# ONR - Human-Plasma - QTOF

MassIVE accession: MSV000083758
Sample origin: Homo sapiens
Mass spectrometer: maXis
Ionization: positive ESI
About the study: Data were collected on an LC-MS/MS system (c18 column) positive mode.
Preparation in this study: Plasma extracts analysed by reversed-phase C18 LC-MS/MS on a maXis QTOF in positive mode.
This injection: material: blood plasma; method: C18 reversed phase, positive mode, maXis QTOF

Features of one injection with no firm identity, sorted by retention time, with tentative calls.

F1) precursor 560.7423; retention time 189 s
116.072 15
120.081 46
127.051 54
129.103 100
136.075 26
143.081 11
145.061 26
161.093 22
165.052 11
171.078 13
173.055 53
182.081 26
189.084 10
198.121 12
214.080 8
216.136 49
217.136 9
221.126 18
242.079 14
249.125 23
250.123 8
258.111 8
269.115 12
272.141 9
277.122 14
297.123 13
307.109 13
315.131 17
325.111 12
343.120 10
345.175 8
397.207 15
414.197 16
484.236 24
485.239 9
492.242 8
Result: Small ions: 173.055 C6H9N2O4+, 145.061 C5H9N2O3+, 143.081 C6H11N2O2+, 127.051 C5H7N2O2+, 120.081 C8H10N+. Possible markers: 120.081 (phenylalanine immonium). Formula: undetermined. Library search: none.

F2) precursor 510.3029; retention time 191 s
86.096 9 C5H12N+
110.071 87 C5H8N3+
138.066 14 C6H8N3O+
143.118 3
171.114 9 C8H15N2O2+
178.134 25 C10H16N3+
179.136 9
203.138 6
206.132 5
223.155 100 C11H19N4O+
224.159 23
251.109 4 C6H15N6O5+
251.151 99
252.158 7
260.166 3
284.195 5
290.164 24 C16H22N2O3+•
291.164 7
308.171 14 C14H22N5O3+
373.246 4
393.256 9
421.254 12
422.274 3
492.297 6
493.290 4
510.303 32 precursor
Result: [M+H]+ of C23H39N7O6; a weak lead is CC(C)CC(NC(=O)CNC(=O)C(CC(C)C)NC(=O)C(N)Cc1cnc[nH]1)C(=O)NC(C)C(=O)O or something close to it. Class: Polypeptides. Estimated probability 0.52.
Chance of each structure for C23H39N7O6 [M+H]+: CC(C)CC(NC(=O)CNC(=O)C(CC(C)C)NC(=O)C(N)Cc1cnc[nH]1)C(=O)NC(C)C(=O)O: 32%; CCC(C)C(NC(=O)C(N)Cc1cnc[nH]1)C(=O)NCC(=O)NC(CC(C)C)C(=O)NC(C)C(=O)O (in silico): 3%; none of these: 65%

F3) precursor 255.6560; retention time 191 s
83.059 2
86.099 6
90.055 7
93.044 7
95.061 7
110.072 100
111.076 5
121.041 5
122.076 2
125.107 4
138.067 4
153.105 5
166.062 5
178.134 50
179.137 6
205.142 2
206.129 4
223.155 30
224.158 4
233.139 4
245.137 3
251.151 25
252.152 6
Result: Formula: undetermined. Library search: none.

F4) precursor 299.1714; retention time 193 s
86.096 15 C5H12N+
90.055 3
108.056 5 C5H6N3+
110.071 48 C5H8N3+
122.071 12 C6H8N3+
124.088 3
138.065 9 C6H8N3O+
150.068 7
152.084 19 C9H12O2+•
162.067 4 C8H8N3O+
166.063 20 C9H10O3+•
167.092 10
168.093 3
178.134 5 C10H16N3+
179.092 20
180.076 6 C8H10N3O2+
190.060 7
191.090 4
195.087 7
197.104 37 C8H13N4O2+
198.107 3
207.090 11 C11H13NO3+•
208.073 33 C11H12O4+•
209.077 4
209.103 4
223.155 4
225.098 100 C9H13N4O3+
226.101 12
233.139 4 C12H17N4O+
251.147 5
290.166 4
291.151 4
292.178 3
Result: Ion formula probably C13H23N4O4+. Estimated probability 0.75.

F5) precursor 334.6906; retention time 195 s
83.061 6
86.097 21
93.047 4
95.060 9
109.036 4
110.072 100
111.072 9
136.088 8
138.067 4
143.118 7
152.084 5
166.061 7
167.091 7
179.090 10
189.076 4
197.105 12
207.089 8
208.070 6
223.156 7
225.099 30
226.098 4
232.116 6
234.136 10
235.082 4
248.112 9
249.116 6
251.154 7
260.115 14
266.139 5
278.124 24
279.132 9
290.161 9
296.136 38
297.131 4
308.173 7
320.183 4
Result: Small ions: 110.072 C5H8N3+, 95.060 C5H7N2+, 86.097 C5H12N+. Possible markers: 110.072 (histidine immonium), 86.097 (leucine or isoleucine immonium). Formula: undetermined. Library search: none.

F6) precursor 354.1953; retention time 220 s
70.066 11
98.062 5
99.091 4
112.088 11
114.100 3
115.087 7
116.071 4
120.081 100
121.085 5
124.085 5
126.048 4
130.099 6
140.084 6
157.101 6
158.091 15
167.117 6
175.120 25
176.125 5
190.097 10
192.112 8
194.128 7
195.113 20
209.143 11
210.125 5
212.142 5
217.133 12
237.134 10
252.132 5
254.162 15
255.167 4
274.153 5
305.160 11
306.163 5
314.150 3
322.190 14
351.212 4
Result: Small ions: 157.101 C12H13+, 120.081 C8H10N+, 115.087 C5H11N2O+. Possible markers: 120.081 (phenylalanine immonium). Formula: undetermined. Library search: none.

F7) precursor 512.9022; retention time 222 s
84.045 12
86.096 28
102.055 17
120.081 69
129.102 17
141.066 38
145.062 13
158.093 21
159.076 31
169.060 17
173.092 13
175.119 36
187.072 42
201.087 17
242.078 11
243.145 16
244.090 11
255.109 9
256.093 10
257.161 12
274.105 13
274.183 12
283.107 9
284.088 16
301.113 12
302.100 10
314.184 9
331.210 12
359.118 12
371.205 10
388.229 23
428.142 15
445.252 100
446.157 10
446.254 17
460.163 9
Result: Small ions: 173.092 C7H13N2O3+, 169.060 C7H9N2O3+, 159.076 C6H11N2O3+, 141.066 C6H9N2O2+, 129.102 C6H13N2O+, 120.081 C8H10N+, 102.055 C4H8NO2+, 86.096 C5H12N+, 84.045 C4H6NO+. Possible markers: 120.081 (phenylalanine immonium), 86.096 (leucine or isoleucine immonium). Formula: undetermined. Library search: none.

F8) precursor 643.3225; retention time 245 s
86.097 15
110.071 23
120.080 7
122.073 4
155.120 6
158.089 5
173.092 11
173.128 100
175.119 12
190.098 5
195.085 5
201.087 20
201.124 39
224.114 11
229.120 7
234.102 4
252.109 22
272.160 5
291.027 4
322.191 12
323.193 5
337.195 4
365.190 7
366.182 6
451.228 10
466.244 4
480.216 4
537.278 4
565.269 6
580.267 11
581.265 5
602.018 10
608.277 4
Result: Small ions: 173.092 C7H13N2O3+, 86.097 C5H12N+. Formula: undetermined. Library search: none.

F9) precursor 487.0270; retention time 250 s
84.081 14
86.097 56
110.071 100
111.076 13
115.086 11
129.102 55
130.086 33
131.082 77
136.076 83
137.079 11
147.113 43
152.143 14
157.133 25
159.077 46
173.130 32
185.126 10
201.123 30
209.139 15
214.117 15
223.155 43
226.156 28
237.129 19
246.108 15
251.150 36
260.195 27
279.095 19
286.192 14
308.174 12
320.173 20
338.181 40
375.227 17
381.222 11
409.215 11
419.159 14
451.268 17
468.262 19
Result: Small ions: 159.077 C6H11N2O3+, 147.113 C6H15N2O2+, 136.076 C8H10NO+, 131.082 C5H11N2O2+, 129.102 C6H13N2O+, 110.071 C5H8N3+, 86.097 C5H12N+, 84.081 C5H10N+. Possible markers: 136.076 (tyrosine immonium), 110.071 (histidine immonium), 86.097 (leucine or isoleucine immonium). Formula: undetermined. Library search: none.

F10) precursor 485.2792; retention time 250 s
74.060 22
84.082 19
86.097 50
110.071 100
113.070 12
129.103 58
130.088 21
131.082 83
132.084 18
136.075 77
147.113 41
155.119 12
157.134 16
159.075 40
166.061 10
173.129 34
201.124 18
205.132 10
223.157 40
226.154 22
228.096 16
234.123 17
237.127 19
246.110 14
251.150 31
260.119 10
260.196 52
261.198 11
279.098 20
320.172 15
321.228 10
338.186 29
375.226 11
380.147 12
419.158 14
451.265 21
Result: Small ions: 173.129 C8H17N2O2+, 157.134 C8H17N2O+, 147.113 C6H15N2O2+, 131.082 C5H11N2O2+, 129.103 C6H13N2O+, 113.070 C5H9N2O+, 110.071 C5H8N3+, 86.097 C5H12N+, 74.060 C3H8NO+. Possible markers: 110.071 (histidine immonium), 86.097 (leucine or isoleucine immonium). Candidate ion formulas, none certain: C23H41N4O5S+ (84% of fragment height). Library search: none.

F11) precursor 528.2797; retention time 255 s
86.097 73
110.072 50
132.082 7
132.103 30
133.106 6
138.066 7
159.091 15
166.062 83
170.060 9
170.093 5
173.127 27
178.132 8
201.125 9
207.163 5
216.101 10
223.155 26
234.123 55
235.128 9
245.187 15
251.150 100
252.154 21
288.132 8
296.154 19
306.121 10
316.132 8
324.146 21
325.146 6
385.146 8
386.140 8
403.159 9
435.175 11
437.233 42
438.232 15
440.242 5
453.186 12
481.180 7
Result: Small ions: 159.091 C10H11N2+, 138.066 C6H8N3O+, 132.103 C6H14NO2+, 86.097 C5H12N+. Possible markers: 86.097 (leucine or isoleucine immonium). Formula: undetermined. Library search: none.

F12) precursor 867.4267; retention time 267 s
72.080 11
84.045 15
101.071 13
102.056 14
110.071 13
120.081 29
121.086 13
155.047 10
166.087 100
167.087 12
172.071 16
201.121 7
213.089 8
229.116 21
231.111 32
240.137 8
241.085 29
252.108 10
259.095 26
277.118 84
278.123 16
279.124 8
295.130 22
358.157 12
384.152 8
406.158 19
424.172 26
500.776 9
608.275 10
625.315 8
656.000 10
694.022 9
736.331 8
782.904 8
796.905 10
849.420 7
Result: Small ions: 172.071 C6H10N3O3+, 166.087 C9H12NO2+, 120.081 C8H10N+, 110.071 C5H8N3+, 101.071 C4H9N2O+, 84.045 C4H6NO+, 72.080 C4H10N+. Possible markers: 120.081 (phenylalanine immonium). Formula: undetermined. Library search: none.

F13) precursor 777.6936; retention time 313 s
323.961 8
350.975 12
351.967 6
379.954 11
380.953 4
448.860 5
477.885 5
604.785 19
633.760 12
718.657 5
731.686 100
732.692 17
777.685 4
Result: Ion formula C47H94NaO6+; adduct and structure open.

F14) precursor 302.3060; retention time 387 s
70.066 4 C4H8N+
284.294 19 C18H38NO+
302.306 100 precursor
Result: Likely formula C18H39NO2 ([M+H]+, ion C18H40NO2+). This scan alone may not settle the call. Estimated probability 0.84.
Chance of each structure: 2,2'-(Tetradecylimino)diethanol, CCCCCCCCCCCCCCN(CCO)CCO as [M+H]+: 21%; stearic acid, CCCCCCCCCCCCCCCCCC(=O)O as [M+NH4]+: 7%; none of these: 72%

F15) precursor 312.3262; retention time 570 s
72.044 6 C3H6NO+
119.087 7
130.123 5 C7H16NO+
312.326 100 precursor
Result: Ion formula probably C20H42NO+. Estimated probability 0.90.
Chance of each structure for C20H41NO [M+H]+: N,N-diethylhexadecanamide, CCCCCCCCCCCCCCCC(=O)N(CC)CC: 16%; N-tridecylheptanamide, CCCCCCCCCCCCCNC(=O)CCCCCC: 5%; N,N-dimethyloctadecanamide, CCCCCCCCCCCCCCCCCC(=O)N(C)C: 4%; none of these: 75%
